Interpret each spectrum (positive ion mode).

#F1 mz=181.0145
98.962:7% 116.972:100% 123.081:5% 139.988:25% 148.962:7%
Reads as inorganic or metal-containing ion. (p = 0.80). Retention time: 9.2 min.

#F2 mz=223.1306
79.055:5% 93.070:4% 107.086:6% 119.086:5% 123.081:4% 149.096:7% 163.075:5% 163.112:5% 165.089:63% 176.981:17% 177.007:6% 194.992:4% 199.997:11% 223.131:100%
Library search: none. Candidate ion formulas, none certain: C11H20NaO3+ (score 0.08, explains 43%). Fragments with one fitting formula: 149.096 C10H13O+. Retention time: 9.1 min.

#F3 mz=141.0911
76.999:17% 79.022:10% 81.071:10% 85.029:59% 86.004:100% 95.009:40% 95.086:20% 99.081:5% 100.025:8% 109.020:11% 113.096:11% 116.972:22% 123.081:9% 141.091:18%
Ion C8H13O2+, likely [M+H]+ of C8H12O2; structure open. Much of the strong signal is not assigned to this ion. Retention time: 9.2 min.

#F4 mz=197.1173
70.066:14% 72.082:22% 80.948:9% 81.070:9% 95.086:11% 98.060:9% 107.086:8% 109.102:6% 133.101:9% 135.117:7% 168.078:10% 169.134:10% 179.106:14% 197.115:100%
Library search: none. No confident formula. Precursor loses H2O to 179.106, CH2O2 + H2O to 133.101. Fragments with one fitting formula: 135.117 C10H15+, 133.101 C10H13+, 107.086 C8H11+, 95.086 C7H11+, 81.070 C6H9+. Retention time: 8.9 min.

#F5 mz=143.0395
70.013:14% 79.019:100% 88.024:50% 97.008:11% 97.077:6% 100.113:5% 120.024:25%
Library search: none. No confident formula. Retention time: 9.0 min.

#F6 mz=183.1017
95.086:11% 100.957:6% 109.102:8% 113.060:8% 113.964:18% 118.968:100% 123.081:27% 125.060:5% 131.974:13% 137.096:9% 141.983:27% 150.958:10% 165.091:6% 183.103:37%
Composition C10H15O3+; not identified further. Much of the strong signal is not assigned to this ion. Retention time: 8.9 min.

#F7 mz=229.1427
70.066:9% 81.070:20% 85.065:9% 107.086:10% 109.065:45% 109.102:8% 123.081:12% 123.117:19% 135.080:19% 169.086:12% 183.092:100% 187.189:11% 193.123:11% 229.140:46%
Ion formula probably C12H21O4+. This scan alone may not settle the call. (p = 0.79). Retention time: 9.2 min.
Fragment ions: 193.123 = C12H17O2+ | 169.086 = C9H13O3+ | 135.080 = C9H11O+ | 123.117 = C9H15+ | 123.081 = C8H11O+ | 109.102 = C8H13+ | 109.065 = C7H9O+ | 107.086 = C8H11+ | 85.065 = C5H9O+ | 81.070 = C6H9+

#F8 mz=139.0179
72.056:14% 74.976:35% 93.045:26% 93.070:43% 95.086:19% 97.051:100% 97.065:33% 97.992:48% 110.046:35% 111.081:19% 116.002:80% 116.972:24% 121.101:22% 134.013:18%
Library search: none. No confident formula. Retention time: 9.1 min.

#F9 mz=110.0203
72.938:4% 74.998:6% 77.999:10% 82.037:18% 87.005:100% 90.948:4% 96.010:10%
Probably not a sample metabolite as such: magnesium adduct ion, MgC2H4N3O+. This scan alone may not settle the call. (p = 0.90). Retention time: 9.2 min.

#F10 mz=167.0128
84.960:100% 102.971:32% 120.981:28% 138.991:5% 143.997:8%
Reads as inorganic or metal-containing ion. (p = 0.80). Retention time: 9.2 min.

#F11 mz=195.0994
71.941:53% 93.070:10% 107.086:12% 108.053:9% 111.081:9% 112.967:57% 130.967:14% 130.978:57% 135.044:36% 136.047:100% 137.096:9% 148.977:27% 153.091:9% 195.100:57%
Ion formula probably C9H16NaO3+. The call may need more than this one scan. Much of the strong signal is not assigned to this ion. Retention time: 9.1 min.

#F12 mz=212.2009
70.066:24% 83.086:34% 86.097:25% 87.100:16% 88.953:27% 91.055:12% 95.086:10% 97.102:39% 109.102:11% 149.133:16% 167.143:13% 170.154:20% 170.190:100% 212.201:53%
Ion C13H26NO+, likely [M+H]+ of C13H25NO; structure open. (p = 0.81). Retention time: 9.1 min.
Possible structures for C13H25NO [M+H]+ (probability): N-undec-10-enylacetamide, C=CCCCCCCCCCNC(C)=O 0.15 | something else 0.85
Fragment ions: 212.201 = C13H26NO+ (precursor) | 170.190 = C11H24N+ | 170.154 = C10H20NO+ | 167.143 = C11H19O+ | 149.133 = C11H17+ | 109.102 = C8H13+ | 97.102 = C7H13+ | 95.086 = C7H11+ | 91.055 = C7H7+ | 86.097 = C5H12N+ | 83.086 = C6H11+ | 70.066 = C4H8N+

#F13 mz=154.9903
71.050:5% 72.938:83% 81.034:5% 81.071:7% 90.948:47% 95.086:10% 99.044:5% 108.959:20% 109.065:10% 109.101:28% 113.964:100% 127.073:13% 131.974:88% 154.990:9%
Reads as inorganic or metal-containing ion. (p = 0.80). Retention time: 9.2 min.

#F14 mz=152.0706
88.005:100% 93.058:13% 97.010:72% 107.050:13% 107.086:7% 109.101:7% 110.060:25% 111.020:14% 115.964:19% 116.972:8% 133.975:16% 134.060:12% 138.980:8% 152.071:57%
Composition C8H10NO2+; not identified further. Much of the strong signal is not assigned to this ion. Retention time: 9.1 min.

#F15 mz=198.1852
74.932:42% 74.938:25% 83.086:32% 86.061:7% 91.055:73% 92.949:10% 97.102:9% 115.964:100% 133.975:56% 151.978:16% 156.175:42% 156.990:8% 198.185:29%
Composition C12H24NO+; not identified further. This scan alone may not settle the call. Much of the strong signal is not assigned to this ion. Retention time: 9.0 min.

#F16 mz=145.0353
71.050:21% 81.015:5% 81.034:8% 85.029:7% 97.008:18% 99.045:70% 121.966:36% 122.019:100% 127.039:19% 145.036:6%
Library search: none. No confident formula. Retention time: 9.2 min.

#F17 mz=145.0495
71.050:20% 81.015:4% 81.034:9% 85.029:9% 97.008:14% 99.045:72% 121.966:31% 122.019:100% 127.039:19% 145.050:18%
Composition C6H9O4+; not identified further. This scan alone may not settle the call. Much of the strong signal is not assigned to this ion. Retention time: 9.2 min.

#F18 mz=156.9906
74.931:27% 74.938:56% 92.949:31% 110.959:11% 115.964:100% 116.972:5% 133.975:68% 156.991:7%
Reads as inorganic or metal-containing ion. (p = 0.80). Retention time: 9.2 min.

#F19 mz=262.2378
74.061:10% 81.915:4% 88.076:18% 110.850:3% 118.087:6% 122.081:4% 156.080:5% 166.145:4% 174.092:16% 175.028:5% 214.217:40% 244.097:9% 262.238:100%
Ion C14H32NO3+, likely [M+H]+ of C14H31NO3; structure open. (p = 0.79). Retention time: 9.1 min.
Fragment ions: 262.238 = C14H32NO3+ (precursor) | 214.217 = C13H28NO+ | 122.081 = C4H12NO3+ | 118.087 = C5H12NO2+ | 88.076 = C4H10NO+ | 74.061 = C3H8NO+

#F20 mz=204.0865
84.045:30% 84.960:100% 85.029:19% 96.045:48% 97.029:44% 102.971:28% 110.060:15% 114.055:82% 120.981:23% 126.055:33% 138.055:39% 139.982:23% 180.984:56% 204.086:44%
Composition C8H14NO5+; not identified further. (p = 0.93). Retention time: 9.0 min.
Fragment ions: 204.086 = C8H14NO5+ (precursor) | 138.055 = C7H8NO2+ | 126.055 = C6H8NO2+ | 114.055 = C5H8NO2+ | 110.060 = C6H8NO+ | 97.029 = C5H5O2+ | 96.045 = C5H6NO+ | 85.029 = C4H5O2+ | 84.045 = C4H6NO+

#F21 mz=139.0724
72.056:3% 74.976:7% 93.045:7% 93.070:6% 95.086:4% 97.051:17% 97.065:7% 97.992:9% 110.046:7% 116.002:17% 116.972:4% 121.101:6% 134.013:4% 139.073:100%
Ion formula probably C6H12NaO2+. Possibly formed in the source. Retention time: 9.3 min.

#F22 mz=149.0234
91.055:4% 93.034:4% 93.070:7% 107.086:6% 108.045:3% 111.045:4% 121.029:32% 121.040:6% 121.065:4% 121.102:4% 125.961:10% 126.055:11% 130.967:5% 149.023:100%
Composition C8H5O3+; not identified further. Retention time: 9.0 min.

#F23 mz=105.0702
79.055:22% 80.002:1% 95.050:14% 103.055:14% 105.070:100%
Composition C8H9+; not identified further. Retention time: 9.0 min.

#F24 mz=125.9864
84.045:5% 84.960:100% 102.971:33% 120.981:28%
Probably not a sample metabolite as such: calcium adduct ion, CaC3H4NO2+. (p = 0.65). Retention time: 9.0 min.

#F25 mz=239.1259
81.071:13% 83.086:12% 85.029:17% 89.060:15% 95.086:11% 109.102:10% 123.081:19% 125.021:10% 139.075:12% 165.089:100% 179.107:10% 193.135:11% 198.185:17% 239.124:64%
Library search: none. No confident formula. Fragments with one fitting formula: 109.102 C8H13+, 95.086 C7H11+, 89.060 C4H9O2+, 85.029 C4H5O2+, 83.086 C6H11+. Retention time: 9.2 min.

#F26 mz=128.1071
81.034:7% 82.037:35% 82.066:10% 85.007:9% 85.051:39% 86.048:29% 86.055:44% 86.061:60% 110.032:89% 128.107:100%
Ion formula probably C7H14NO+. Retention time: 9.0 min.

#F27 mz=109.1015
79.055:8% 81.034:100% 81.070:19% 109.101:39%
Composition C8H13+; not identified further. Much of the strong signal is not assigned to this ion. Retention time: 9.2 min.

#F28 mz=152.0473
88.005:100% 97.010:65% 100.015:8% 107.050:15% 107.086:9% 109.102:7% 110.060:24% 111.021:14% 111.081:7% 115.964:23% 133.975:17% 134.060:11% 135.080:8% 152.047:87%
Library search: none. No confident formula. Fragments with one fitting formula: 107.050 C7H7O+. Retention time: 9.0 min.

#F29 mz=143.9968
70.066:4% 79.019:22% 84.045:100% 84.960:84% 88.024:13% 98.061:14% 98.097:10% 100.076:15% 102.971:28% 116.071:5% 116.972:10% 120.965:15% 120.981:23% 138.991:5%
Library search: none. No confident formula. Retention time: 9.0 min.

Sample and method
Mass spectrometer: Q Exactive
Run type: blank
Project: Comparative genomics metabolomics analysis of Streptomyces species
